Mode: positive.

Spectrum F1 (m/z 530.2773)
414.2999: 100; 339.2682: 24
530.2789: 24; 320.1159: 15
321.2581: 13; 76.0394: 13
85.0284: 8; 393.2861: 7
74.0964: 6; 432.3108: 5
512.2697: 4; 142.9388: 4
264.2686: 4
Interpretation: Ion C26H44NO8S+, likely [M+H]+ of C26H43NO8S; structure open. It comes off at 13.2 min.

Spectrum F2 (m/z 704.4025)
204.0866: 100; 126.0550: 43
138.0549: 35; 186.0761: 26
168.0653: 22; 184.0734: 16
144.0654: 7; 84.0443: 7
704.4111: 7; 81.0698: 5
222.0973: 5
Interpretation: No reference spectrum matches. Tentative formulas, best first: C35H62NO11S+, score 0.13. Low-mass fragments fit 168.0653 C8H10NO3+, 144.0654 C6H10NO3+, 138.0549 C7H8NO2+, 126.0550 C6H8NO2+, 84.0443 C4H6NO+, 81.0698 C6H9+. It comes off at 13.4 min.

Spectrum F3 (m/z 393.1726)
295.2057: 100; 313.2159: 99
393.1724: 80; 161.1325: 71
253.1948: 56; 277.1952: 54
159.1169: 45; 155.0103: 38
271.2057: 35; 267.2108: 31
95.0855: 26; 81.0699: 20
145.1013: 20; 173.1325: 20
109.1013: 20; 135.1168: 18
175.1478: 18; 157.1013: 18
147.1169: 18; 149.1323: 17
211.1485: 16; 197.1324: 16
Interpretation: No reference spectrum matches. Tentative formulas, best first: C21H29O5S+, score 0.34. Losses from the precursor: SO3 to 313.2159. Low-mass fragments fit 173.1325 C13H17+, 161.1325 C12H17+, 159.1169 C12H15+, 157.1013 C12H13+, 149.1323 C11H17+, 147.1169 C11H15+, 145.1013 C11H13+, 135.1168 C10H15+, 109.1013 C8H13+, 95.0855 C7H11+, 81.0699 C6H9+. It comes off at 13.3 min.

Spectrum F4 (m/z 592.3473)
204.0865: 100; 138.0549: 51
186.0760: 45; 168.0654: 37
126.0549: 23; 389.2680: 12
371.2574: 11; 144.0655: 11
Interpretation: Ion C32H50NO9+, likely [M+H]+ of C32H49NO9; structure open. It comes off at 13.2 min.
Fragment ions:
  126.0549: C6H8NO2+
  138.0549: C7H8NO2+
  144.0655: C6H10NO3+
  168.0654: C8H10NO3+
  186.0760: C8H12NO4+
  204.0865: C8H14NO5+
  371.2574: C24H35O3+
  389.2680: C24H37O4+

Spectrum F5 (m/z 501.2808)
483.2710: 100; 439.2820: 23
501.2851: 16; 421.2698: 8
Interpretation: Ion formula probably C27H42NaO7+. It comes off at 13.2 min.
Fragment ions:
  421.2698: C26H38NaO3+ (CH4O4 lost)
  439.2820: C26H40NaO4+ (CH2O3 lost)
  483.2710: C27H40NaO6+ (H2O lost)
  501.2851: C27H42NaO7+ precursor

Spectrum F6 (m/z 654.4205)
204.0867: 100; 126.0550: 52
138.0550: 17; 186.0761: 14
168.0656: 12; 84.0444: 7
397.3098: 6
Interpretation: Ion C35H60NO10+, likely [M+H]+ of C35H59NO10; structure open. It comes off at 13.4 min.
Fragment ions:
  84.0444: C4H6NO+
  126.0550: C6H8NO2+
  138.0550: C7H8NO2+
  168.0656: C8H10NO3+
  186.0761: C8H12NO4+
  204.0867: C8H14NO5+
  397.3098: C27H41O2+

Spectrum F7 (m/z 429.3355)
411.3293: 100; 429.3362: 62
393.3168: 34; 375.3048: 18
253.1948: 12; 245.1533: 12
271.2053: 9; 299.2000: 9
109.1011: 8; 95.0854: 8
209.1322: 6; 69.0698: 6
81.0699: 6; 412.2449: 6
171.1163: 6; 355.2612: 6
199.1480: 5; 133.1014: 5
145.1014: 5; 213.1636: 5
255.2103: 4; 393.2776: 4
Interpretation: Ion formula C28H45O3+; adduct and structure open. It comes off at 13.5 min.

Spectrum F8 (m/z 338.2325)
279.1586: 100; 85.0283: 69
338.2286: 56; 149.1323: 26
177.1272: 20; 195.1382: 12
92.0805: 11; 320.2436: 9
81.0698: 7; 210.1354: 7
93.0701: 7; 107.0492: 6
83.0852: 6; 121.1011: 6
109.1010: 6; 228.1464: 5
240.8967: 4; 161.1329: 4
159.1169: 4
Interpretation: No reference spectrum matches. Tentative formulas, best first: C19H32NO4+, score 0.79. If C19H32NO4+: main product ions: 279.1586 C16H23O4+, 195.1382 C12H19O2+, 177.1272 C12H17O+, 161.1329 C12H17+, 159.1169 C12H15+, 149.1323 C11H17+, 121.1011 C9H13+, 109.1010 C8H13+, 107.0492 C7H7O+, 93.0701 C7H9+, 85.0283 C4H5O2+, 83.0852 C6H11+, 81.0698 C6H9+. Losses from the precursor: C3H9N to 279.1586. It comes off at 13.4 min.

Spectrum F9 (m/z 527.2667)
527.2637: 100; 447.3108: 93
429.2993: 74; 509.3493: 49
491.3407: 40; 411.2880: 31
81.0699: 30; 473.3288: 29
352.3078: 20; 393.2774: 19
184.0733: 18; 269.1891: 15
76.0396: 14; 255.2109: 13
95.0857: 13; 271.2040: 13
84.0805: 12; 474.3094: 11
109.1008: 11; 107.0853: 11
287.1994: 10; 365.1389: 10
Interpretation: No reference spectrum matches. No formula scored well. Losses from the precursor: SO3 to 447.3108. Low-mass fragments fit 109.1008 C8H13+, 107.0853 C8H11+, 95.0857 C7H11+, 84.0805 C5H10N+, 81.0699 C6H9+, 76.0396 C2H6NO2+. It comes off at 13.4 min.

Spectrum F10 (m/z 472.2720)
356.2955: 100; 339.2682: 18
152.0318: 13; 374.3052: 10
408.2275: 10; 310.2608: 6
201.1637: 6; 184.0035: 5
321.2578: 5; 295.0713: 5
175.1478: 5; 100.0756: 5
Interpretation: Ion C24H42NO6S+, likely [M+H]+ of C24H41NO6S; structure open. It comes off at 13.2 min.

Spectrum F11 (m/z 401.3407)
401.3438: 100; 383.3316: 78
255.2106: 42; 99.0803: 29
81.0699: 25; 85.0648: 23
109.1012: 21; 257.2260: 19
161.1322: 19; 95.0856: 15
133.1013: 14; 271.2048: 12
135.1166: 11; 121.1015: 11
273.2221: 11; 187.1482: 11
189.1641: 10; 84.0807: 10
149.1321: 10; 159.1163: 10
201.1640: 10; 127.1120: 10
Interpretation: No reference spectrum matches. No formula scored well. Losses from the precursor: H2O to 383.3316. Low-mass fragments fit 161.1322 C12H17+, 159.1163 C12H15+, 149.1321 C11H17+, 135.1166 C10H15+, 133.1013 C10H13+, 127.1120 C8H15O+, 121.1015 C9H13+, 109.1012 C8H13+, 99.0803 C6H11O+, 95.0856 C7H11+, 85.0648 C5H9O+, 84.0807 C5H10N+, 81.0699 C6H9+. It comes off at 13.3 min.

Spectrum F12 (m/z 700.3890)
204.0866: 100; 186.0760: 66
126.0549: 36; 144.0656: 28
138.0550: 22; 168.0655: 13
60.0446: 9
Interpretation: Ion formula probably C35H58NO13+. It comes off at 13.3 min.
Fragment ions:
  60.0446: C2H6NO+
  126.0549: C6H8NO2+
  138.0550: C7H8NO2+
  144.0656: C6H10NO3+
  168.0655: C8H10NO3+
  186.0760: C8H12NO4+
  204.0866: C8H14NO5+

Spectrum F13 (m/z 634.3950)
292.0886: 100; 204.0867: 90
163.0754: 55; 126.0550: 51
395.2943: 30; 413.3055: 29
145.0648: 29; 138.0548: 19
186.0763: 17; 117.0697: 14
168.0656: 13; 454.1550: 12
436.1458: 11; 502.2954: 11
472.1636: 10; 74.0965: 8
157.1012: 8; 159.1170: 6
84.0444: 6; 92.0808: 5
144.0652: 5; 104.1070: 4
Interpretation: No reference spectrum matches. Tentative formulas, best first: C35H56NO9+, score 0.59. If C35H56NO9+: main product ions: 502.2954 C32H40NO4+, 413.3055 C27H41O3+, 395.2943 C27H39O2+, 204.0867 C8H14NO5+, 186.0763 C8H12NO4+, 168.0656 C8H10NO3+, 163.0754 C10H11O2+, 159.1170 C12H15+, 157.1012 C12H13+, 145.0648 C10H9O+, 117.0697 C9H9+. It comes off at 13.4 min.

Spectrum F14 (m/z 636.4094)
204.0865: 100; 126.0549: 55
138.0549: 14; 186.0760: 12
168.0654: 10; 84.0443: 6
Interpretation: Ion formula probably C35H58NO9+. Another ion of the same compound would help confirm this. It comes off at 13.2 min.
Fragment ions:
  84.0443: C4H6NO+
  126.0549: C6H8NO2+
  138.0549: C7H8NO2+
  168.0654: C8H10NO3+
  186.0760: C8H12NO4+
  204.0865: C8H14NO5+

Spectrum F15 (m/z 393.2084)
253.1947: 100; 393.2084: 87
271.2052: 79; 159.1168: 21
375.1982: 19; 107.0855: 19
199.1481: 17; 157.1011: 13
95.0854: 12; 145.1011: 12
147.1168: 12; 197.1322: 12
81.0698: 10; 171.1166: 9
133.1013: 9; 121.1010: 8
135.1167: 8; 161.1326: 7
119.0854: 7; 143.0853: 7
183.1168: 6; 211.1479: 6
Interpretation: Ion formula probably C22H33O4S+. It comes off at 13.2 min.
Fragment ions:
  81.0698: C6H9+
  95.0854: C7H11+
  107.0855: C8H11+
  119.0854: C9H11+
  121.1010: C9H13+
  133.1013: C10H13+
  135.1167: C10H15+
  143.0853: C11H11+
  145.1011: C11H13+
  147.1168: C11H15+
  157.1011: C12H13+
  159.1168: C12H15+
  161.1326: C12H17+
  171.1166: C13H15+
  183.1168: C14H15+
  197.1322: C15H17+
  199.1481: C15H19+
  211.1479: C16H19+
  253.1947: C19H25+
  271.2052: C19H27O+
  375.1982: C22H31O3S+ (H2O lost)
  393.2084: C22H33O4S+ precursor

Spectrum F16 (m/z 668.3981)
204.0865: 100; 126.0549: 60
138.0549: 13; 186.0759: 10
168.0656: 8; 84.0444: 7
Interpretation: Ion formula probably C35H58NO11+. It comes off at 13.2 min.
Fragment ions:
  84.0444: C4H6NO+
  126.0549: C6H8NO2+
  138.0549: C7H8NO2+
  168.0656: C8H10NO3+
  186.0759: C8H12NO4+
  204.0865: C8H14NO5+

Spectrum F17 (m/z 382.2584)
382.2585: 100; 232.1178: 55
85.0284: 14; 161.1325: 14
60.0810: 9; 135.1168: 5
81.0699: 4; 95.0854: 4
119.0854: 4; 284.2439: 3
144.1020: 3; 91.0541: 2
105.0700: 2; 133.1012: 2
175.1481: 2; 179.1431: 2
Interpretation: Ion C21H36NO5+, likely [M+H]+ of C21H35NO5; structure open. It comes off at 13.2 min.
Fragment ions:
  60.0810: C3H10N+
  81.0699: C6H9+
  85.0284: C4H5O2+
  91.0541: C7H7+
  95.0854: C7H11+
  105.0700: C8H9+
  119.0854: C9H11+
  133.1012: C10H13+
  135.1168: C10H15+
  144.1020: C7H14NO2+
  161.1325: C12H17+
  175.1481: C13H19+
  179.1431: C12H19O+
  232.1178: C10H18NO5+
  382.2585: C21H36NO5+ precursor

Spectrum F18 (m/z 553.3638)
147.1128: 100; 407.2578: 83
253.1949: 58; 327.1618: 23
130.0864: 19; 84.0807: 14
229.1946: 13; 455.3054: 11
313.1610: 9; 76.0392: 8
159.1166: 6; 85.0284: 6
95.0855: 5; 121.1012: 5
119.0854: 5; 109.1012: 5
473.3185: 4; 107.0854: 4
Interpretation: Ion formula probably C33H49N2O5+. It comes off at 13.2 min.
Fragment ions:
  76.0392: C2H6NO2+
  84.0807: C5H10N+
  85.0284: C4H5O2+
  95.0855: C7H11+
  107.0854: C8H11+
  109.1012: C8H13+
  119.0854: C9H11+
  121.1012: C9H13+
  130.0864: C6H12NO2+
  147.1128: C6H15N2O2+
  159.1166: C12H15+
  229.1946: C17H25+
  253.1949: C19H25+
  407.2578: C27H35O3+
  455.3054: C31H39N2O+ (C2H10O4 lost)

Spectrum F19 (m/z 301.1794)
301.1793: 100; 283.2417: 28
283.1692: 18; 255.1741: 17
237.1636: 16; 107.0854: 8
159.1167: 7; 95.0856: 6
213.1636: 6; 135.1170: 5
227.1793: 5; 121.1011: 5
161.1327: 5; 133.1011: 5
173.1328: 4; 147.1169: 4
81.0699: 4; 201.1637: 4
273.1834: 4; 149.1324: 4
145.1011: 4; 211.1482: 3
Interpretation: Ion formula C19H25O3+; adduct and structure open. It comes off at 13.2 min.
Fragment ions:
  81.0699: C6H9+
  95.0856: C7H11+
  107.0854: C8H11+
  121.1011: C9H13+
  133.1011: C10H13+
  135.1170: C10H15+
  145.1011: C11H13+
  147.1169: C11H15+
  149.1324: C11H17+
  159.1167: C12H15+
  161.1327: C12H17+
  173.1328: C13H17+
  201.1637: C15H21+
  211.1482: C16H19+ (C3H6O3 lost)
  213.1636: C16H21+ (C3H4O3 lost)
  227.1793: C17H23+ (C2H2O3 lost)
  237.1636: C18H21+ (CH2O2 + H2O lost)
  255.1741: C18H23O+ (CH2O2 lost)
  283.1692: C19H23O2+ (H2O lost)
  301.1793: C19H25O3+ precursor

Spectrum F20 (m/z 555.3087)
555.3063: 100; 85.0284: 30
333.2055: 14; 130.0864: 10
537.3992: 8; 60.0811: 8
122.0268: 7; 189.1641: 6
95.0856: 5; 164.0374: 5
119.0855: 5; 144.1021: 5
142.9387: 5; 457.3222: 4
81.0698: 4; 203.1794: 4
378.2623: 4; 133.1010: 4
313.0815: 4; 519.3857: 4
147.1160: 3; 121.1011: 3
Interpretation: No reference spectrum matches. Tentative formulas, best first: C28H47N2O7S+, score 0.12. Low-mass fragments fit 144.1021 C7H14NO2+, 133.1010 C10H13+, 130.0864 C6H12NO2+, 121.1011 C9H13+, 119.0855 C9H11+, 95.0856 C7H11+, 85.0284 C4H5O2+, 81.0698 C6H9+, 60.0811 C3H10N+. It comes off at 13.4 min.

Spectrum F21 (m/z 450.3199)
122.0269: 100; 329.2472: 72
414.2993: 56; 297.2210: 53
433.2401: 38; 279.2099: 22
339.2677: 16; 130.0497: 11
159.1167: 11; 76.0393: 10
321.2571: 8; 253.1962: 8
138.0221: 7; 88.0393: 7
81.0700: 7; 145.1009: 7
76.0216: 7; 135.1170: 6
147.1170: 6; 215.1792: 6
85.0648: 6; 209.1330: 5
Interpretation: Ion formula probably C26H44NO5+. Much of the strong signal is not assigned to this ion. It comes off at 13.2 min.

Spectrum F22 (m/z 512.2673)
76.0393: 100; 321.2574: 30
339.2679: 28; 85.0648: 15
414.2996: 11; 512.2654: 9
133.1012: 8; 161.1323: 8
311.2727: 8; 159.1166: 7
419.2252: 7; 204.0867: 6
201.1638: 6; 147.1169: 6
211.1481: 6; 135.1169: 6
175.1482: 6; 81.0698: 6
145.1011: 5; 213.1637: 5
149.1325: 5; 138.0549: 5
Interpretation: Ion C26H42NO7S+, likely [M+H]+ of C26H41NO7S; structure open. It comes off at 13.3 min.
Fragment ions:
  76.0393: C2H6NO2+
  81.0698: C6H9+
  85.0648: C5H9O+
  133.1012: C10H13+
  135.1169: C10H15+
  138.0549: C7H8NO2+
  145.1011: C11H13+
  147.1169: C11H15+
  149.1325: C11H17+
  159.1166: C12H15+
  161.1323: C12H17+
  175.1482: C13H19+
  201.1638: C15H21+
  204.0867: C8H14NO5+
  211.1481: C16H19+
  213.1637: C16H21+
  311.2727: C23H35+
  321.2574: C24H33+
  339.2679: C24H35O+
  414.2996: C26H40NO3+ (H2O4S lost)
  419.2252: C24H35O4S+ (C2H7NO3 lost)
  512.2654: C26H42NO7S+ precursor
Possible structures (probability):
  CC(CCC(=O)NCC(=O)O)C1CCC2C3CC=C4CC(OS(=O)(=O)O)CCC4(C)C3CCC12C as [M+H]+ 0.27
  CC(CCC(=O)NCC(=O)O)C1CCC2C3C(O)CC4CC(OS(=O)(=O)O)CCC4(C)C3CCC12C as [M+H-H2O]+ 0.05
  not listed 0.68

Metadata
Organism or sample type: Homo sapiens
Run details: material: meconium; method: LC-MS/MS positive, data-dependent MS2 setting IE0
Title: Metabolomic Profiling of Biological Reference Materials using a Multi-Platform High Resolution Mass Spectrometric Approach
